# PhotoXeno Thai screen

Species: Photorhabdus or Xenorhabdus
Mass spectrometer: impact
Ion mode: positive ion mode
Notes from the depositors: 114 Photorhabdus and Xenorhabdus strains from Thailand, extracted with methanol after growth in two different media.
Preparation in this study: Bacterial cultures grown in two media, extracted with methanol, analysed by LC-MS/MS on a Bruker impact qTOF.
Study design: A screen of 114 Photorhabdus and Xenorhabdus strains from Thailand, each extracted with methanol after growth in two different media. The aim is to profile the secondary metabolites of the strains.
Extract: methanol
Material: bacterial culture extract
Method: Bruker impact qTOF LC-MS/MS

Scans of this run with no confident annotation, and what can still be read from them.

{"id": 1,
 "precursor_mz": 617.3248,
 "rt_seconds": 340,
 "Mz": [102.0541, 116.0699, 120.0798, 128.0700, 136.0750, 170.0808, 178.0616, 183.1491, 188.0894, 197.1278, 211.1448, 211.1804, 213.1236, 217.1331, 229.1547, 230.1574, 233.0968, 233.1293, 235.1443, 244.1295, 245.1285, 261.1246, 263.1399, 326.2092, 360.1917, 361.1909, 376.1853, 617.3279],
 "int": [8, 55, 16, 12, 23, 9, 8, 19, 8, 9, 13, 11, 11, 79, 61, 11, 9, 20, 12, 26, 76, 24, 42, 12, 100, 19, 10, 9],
 "ion": ["C4H8NO2+", "C5H10NO2+", "", "C6H10NO2+", "C8H10NO+", "C8H12NO3+", "", "C10H19N2O+", "C8H14NO4+", "C10H17N2O2+", "", "C12H23N2O+", "", "C13H17N2O+", "", "", "", "", "", "", "", "", "", "", "", "", "", "C30H45N6O8+ (precursor)"]}
Call: C30H45N6O8+; most likely C30H44N6O8 as [M+H]+. No structure assigned. Estimated probability 0.77.

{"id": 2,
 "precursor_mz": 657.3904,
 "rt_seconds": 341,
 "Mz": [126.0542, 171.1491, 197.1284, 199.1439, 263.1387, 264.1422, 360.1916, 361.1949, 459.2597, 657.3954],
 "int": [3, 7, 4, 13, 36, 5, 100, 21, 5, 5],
 "ion": ["", "C9H19N2O+", "C10H17N2O2+", "C10H19N2O2+", "", "", "", "", "C24H35N4O5+", "C34H53N6O7+ (precursor)"]}
Call: [M+H]+ of C34H52N6O7; probably CC(C)C(N)C(=O)NC(C(=O)NC(C(=O)N1CCCC1C(=O)N1CCCC1C(=O)NC(Cc1ccccc1)C(=O)O)C(C)C)C(C)C or a near isomer. Class: Polypeptides. Estimated probability 0.72.
Structure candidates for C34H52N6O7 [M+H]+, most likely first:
  CC(C)C(N)C(=O)NC(C(=O)NC(C(=O)N1CCCC1C(=O)N1CCCC1C(=O)NC(Cc1ccccc1)C(=O)O)C(C)C)C(C)C, p=0.72
  something else, p=0.28

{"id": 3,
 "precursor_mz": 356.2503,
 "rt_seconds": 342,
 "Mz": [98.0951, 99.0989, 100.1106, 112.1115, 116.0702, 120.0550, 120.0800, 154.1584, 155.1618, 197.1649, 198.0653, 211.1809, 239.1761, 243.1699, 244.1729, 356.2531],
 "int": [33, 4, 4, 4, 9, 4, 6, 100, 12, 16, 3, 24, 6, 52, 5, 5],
 "ion": ["C6H12N+", "", "C6H14N+", "", "C5H10NO2+", "", "", "C10H20N+", "", "C11H21N2O+", "", "C12H23N2O+", "C13H23N2O2+", "C12H23N2O3+", "", "C18H34N3O4+ (precursor)"]}
Call: C18H34N3O4+; most likely C18H33N3O4 as [M+H]+. No structure assigned. Class: Carboxylic acids and derivatives. This scan alone may not settle the call. Estimated probability 0.71.

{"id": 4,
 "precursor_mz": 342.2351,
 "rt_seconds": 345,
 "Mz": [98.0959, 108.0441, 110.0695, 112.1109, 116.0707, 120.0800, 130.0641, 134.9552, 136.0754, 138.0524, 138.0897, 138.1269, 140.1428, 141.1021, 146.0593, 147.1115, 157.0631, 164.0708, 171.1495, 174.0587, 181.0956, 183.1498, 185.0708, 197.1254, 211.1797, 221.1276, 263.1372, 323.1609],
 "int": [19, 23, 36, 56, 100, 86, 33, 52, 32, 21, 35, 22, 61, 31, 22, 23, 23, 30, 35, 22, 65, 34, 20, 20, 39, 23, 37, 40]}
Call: Small ions: 140.1428 C9H18N+, 116.0707 C5H10NO2+, 112.1109 C7H14N+, 98.0959 C6H12N+. Formula candidates: C17H32N3O4+ 0.20. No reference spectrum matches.

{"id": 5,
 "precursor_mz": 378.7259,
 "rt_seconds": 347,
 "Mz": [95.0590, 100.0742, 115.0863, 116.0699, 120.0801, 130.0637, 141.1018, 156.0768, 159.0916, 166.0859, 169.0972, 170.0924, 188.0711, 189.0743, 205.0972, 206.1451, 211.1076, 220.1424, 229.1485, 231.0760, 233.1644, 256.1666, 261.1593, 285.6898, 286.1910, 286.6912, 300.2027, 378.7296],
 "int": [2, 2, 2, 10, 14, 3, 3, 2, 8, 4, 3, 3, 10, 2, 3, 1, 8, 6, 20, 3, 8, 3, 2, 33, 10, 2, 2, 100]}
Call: Small ions: 116.0699 C5H10NO2+, 115.0863 C5H11N2O+. No formula scored well. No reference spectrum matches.

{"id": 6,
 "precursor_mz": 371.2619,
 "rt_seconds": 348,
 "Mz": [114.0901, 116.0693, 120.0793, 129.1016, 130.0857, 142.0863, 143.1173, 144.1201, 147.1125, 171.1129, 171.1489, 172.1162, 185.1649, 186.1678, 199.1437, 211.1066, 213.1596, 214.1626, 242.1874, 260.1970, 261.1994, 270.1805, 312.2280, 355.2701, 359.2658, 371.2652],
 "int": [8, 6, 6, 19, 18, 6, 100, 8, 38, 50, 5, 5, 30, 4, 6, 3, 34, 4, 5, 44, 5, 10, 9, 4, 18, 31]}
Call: Small ions: 116.0693 C5H10NO2+. Formula candidates: C18H35N4O4+ 0.11. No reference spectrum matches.

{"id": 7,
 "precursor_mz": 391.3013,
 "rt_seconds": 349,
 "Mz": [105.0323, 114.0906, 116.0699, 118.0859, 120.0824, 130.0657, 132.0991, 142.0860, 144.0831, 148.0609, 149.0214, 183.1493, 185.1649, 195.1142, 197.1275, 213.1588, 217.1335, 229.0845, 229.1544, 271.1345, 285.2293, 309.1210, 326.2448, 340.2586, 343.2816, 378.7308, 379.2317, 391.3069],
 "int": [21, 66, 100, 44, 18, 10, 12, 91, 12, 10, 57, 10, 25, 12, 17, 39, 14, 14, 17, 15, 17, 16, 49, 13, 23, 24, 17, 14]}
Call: Small ions: 118.0859 C5H12NO2+, 116.0699 C5H10NO2+. No formula scored well. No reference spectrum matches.

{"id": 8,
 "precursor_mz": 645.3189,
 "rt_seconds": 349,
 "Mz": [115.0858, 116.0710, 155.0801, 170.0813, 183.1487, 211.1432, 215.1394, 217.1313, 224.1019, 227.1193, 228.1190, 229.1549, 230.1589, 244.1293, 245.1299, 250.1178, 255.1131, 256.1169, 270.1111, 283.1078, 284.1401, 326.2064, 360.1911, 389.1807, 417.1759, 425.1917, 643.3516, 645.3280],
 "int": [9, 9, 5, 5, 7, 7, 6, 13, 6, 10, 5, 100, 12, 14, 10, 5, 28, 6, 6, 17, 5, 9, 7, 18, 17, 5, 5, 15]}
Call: Small ions: 116.0710 C5H10NO2+, 115.0858 C5H11N2O+. No formula scored well. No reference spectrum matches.

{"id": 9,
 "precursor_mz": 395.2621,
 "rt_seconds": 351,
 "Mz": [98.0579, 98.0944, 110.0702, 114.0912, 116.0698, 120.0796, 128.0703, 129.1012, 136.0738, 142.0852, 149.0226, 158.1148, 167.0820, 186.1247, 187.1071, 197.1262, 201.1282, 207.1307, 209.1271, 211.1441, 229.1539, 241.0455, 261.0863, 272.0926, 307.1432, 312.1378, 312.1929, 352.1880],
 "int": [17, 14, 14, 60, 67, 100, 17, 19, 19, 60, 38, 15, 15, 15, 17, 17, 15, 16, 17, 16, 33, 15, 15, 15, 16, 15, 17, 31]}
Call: Small ions: 116.0698 C5H10NO2+, 98.0944 C6H12N+. No formula scored well. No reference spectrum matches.

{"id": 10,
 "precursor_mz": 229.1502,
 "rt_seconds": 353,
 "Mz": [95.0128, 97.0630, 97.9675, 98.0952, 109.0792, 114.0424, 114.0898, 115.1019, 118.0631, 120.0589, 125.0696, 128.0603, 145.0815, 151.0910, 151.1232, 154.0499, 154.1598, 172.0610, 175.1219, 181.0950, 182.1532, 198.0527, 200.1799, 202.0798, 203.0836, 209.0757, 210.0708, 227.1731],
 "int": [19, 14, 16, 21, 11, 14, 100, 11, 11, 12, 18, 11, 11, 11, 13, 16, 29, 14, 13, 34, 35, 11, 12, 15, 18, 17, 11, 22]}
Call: Small ions: 154.1598 C10H20N+, 151.1232 C9H15N2+. No formula scored well. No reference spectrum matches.

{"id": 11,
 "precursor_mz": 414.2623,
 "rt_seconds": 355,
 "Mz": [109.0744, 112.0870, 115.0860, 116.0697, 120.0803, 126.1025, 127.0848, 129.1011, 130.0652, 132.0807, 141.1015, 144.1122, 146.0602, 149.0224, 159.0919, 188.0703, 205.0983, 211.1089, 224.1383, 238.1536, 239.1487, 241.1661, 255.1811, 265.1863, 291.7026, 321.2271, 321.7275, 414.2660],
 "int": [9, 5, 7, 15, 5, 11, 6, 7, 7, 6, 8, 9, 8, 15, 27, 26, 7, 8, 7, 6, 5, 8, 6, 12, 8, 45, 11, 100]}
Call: Small ions: 116.0697 C5H10NO2+, 115.0860 C5H11N2O+. No formula scored well. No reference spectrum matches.

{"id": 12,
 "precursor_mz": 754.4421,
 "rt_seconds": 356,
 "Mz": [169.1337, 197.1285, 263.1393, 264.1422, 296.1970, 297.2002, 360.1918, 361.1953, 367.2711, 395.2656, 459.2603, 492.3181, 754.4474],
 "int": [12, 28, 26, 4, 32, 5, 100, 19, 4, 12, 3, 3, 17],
 "ion": ["C9H17N2O+", "C10H17N2O2+", "", "", "", "", "", "", "", "", "", "", "C39H60N7O8+ (precursor)"]}
Call: C39H60N7O8+; most likely C39H59N7O8 as [M+H]+. No structure assigned. Class: Polypeptides. Estimated probability 0.89.
Structure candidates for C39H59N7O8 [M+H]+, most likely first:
  CC(C)C(N)C(=O)N1CCCC1C(=O)NC(C(=O)NC(C(=O)N1CCCC1C(=O)N1CCCC1C(=O)NC(Cc1ccccc1)C(=O)O)C(C)C)C(C)C (in silico), p=0.12
  something else, p=0.88

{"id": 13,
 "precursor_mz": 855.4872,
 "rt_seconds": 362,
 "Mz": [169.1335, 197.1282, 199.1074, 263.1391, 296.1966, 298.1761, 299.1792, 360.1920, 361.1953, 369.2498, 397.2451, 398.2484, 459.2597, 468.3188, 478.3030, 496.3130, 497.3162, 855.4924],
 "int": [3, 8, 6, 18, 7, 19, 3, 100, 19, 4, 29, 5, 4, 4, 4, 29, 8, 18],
 "ion": ["", "C10H17N2O2+", "C9H15N2O3+", "", "", "", "", "", "", "", "", "", "", "", "", "", "", "C43H67N8O10+ (precursor)"]}
Call: [M+H]+ of C43H66N8O10; a weak lead is CC(C)C(NC(=O)C(NC(=O)C1CCCN1C(=O)C(N)C(C)O)C(C)C)C(=O)NC(C(=O)N1CCCC1C(=O)N1CCCC1C(=O)NC(Cc1ccccc1)C(=O)O)C(C)C or something close to it. Class: Polypeptides. Estimated probability 0.62.
Structure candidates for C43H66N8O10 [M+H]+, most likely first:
  CC(C)C(NC(=O)C(NC(=O)C1CCCN1C(=O)C(N)C(C)O)C(C)C)C(=O)NC(C(=O)N1CCCC1C(=O)N1CCCC1C(=O)NC(Cc1ccccc1)C(=O)O)C(C)C, p=0.62
  something else, p=0.38

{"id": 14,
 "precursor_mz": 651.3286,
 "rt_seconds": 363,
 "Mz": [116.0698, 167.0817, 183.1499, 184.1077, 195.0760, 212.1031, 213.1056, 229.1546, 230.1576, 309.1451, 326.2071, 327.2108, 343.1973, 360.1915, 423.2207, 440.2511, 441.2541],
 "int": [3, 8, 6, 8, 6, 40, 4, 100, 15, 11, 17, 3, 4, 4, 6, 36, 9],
 "ion": ["", "C8H11N2O2+", "C10H19N2O+", "C8H14N3O2+", "C9H11N2O3+", "", "", "", "", "", "", "", "", "", "", "", ""]}
Call: C30H47N6O10+; most likely C30H46N6O10 as [M+H]+. No structure assigned. This scan alone may not settle the call. Estimated probability 0.90.

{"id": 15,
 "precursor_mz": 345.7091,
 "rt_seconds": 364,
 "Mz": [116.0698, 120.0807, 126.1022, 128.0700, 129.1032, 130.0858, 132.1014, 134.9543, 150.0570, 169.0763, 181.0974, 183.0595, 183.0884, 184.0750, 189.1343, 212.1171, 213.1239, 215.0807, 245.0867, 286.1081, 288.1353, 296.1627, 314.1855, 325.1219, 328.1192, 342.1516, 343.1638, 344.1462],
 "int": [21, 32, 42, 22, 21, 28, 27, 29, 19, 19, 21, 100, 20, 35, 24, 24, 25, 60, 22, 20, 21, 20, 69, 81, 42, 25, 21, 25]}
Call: Small ions: 129.1032 C6H13N2O+, 116.0698 C5H10NO2+. No formula scored well. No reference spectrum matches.

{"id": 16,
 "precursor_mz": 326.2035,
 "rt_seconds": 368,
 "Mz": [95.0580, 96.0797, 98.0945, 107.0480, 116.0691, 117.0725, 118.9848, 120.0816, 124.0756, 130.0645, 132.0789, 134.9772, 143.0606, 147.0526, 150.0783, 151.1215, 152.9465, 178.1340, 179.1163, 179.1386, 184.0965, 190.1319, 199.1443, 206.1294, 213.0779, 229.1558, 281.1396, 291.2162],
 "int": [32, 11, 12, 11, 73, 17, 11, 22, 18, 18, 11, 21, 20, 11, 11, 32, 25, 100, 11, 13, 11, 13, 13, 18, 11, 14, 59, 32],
 "ion": ["C5H7N2+", "C6H10N+", "C6H12N+", "C7H7O+", "C5H10NO2+", "", "", "", "C7H10NO+", "C9H8N+", "C9H10N+", "", "C9H7N2+", "C8H7N2O+", "", "C9H15N2+", "", "C10H16N3+", "C10H15N2O+", "", "C9H14NO3+", "C11H16N3+", "C10H19N2O2+", "", "", "", "", ""]}
Call: Ion formula probably C16H28N3O4+. This scan alone may not settle the call. Estimated probability 0.71.

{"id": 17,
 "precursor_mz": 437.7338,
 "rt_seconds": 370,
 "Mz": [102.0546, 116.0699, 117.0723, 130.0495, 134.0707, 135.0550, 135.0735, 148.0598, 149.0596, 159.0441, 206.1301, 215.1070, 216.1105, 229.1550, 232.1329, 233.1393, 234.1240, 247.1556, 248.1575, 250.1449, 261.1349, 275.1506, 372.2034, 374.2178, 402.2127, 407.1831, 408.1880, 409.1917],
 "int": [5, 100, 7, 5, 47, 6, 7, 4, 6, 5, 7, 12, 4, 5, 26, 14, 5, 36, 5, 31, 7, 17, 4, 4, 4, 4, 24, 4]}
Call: Small ions: 116.0699 C5H10NO2+, 102.0546 C4H8NO2+. No formula scored well. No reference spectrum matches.

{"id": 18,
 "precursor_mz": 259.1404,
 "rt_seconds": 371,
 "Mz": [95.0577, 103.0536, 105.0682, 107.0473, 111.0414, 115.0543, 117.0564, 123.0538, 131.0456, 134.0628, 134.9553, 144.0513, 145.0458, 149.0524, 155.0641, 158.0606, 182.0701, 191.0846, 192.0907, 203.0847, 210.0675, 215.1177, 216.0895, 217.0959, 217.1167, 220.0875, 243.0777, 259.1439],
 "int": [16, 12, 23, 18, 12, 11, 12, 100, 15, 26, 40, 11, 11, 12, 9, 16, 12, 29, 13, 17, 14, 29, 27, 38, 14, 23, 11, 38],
 "ion": ["", "C8H7+", "C8H9+", "C7H7O+ hydroxybenzyl", "", "C9H7+", "", "C6H7N2O+", "", "", "", "", "", "", "", "C10H8NO+", "", "", "", "", "", "C13H15N2O+", "", "C12H13N2O2+", "", "", "", "C15H19N2O2+ (precursor)"]}
Call: Likely lumizinone A, CC(C)Cc1ncc(Cc2ccc(O)cc2)[nH]c1=O (C15H18N2O2, [M+H]+). This scan alone may not settle the call. Estimated probability 0.75.
Structure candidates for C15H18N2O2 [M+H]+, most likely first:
  lumizinone A, CC(C)Cc1ncc(Cc2ccc(O)cc2)[nH]c1=O, p=0.75
  something else, p=0.25

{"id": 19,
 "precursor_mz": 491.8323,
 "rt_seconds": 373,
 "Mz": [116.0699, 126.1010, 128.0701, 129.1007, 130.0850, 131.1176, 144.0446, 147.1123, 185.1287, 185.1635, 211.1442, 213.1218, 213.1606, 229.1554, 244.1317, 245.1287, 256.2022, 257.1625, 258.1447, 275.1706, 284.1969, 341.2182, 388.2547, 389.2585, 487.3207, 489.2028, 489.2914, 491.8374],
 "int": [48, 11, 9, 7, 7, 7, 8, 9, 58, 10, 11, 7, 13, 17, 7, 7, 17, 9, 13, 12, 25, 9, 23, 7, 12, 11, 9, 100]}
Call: Small ions: 116.0699 C5H10NO2+. No formula scored well. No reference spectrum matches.
